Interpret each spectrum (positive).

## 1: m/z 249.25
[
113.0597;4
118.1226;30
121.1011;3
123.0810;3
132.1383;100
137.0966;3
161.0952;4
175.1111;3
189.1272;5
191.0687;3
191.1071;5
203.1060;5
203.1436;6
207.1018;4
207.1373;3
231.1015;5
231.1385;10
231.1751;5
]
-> Unknown. RT 20.5 min.

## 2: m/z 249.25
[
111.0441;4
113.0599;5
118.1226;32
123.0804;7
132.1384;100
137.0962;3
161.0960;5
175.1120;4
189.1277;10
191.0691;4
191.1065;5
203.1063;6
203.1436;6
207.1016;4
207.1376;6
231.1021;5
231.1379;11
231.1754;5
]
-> No confident match or formula. RT 17.0 min.

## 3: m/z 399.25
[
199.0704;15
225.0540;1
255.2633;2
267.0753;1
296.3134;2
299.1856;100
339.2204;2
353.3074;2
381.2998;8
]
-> No confident match or formula. RT 25.8 min.

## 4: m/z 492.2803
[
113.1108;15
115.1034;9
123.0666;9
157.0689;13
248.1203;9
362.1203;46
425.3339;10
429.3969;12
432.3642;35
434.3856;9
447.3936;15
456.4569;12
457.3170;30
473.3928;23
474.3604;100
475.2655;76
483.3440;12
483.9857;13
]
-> By mass alone: 123.0666 C5H7N4+. RT 9.1 min.

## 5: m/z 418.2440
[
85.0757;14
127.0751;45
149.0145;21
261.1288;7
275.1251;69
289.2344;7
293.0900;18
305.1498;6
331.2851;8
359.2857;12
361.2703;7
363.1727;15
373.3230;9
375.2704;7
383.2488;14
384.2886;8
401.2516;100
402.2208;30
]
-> By mass alone: 127.0751 C7H11O2+, 85.0757 C4H9N2+. RT 15.3 min.

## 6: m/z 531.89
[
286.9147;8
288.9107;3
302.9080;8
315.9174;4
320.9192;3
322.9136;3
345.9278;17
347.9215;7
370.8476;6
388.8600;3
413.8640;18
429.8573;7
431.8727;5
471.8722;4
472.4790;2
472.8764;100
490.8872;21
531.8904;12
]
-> Likely inorganic or metal-containing ion. RT 1.0 min.

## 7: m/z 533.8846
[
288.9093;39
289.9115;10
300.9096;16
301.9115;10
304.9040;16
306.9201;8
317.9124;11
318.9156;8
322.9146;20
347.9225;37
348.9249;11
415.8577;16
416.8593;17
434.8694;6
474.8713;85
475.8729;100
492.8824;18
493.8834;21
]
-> Likely inorganic or metal-containing ion. RT 0.9 min.

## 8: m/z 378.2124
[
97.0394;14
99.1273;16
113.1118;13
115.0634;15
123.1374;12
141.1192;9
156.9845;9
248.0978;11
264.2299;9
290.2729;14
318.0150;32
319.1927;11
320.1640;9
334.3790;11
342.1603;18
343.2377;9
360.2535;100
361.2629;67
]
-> By mass alone: 97.0394 C4H5N2O+. RT 30.7 min.

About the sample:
Acquired on: LTQ Velos ETD
Run type: blank
Method: LC-MS/MS lipidomics, positive mode
Study: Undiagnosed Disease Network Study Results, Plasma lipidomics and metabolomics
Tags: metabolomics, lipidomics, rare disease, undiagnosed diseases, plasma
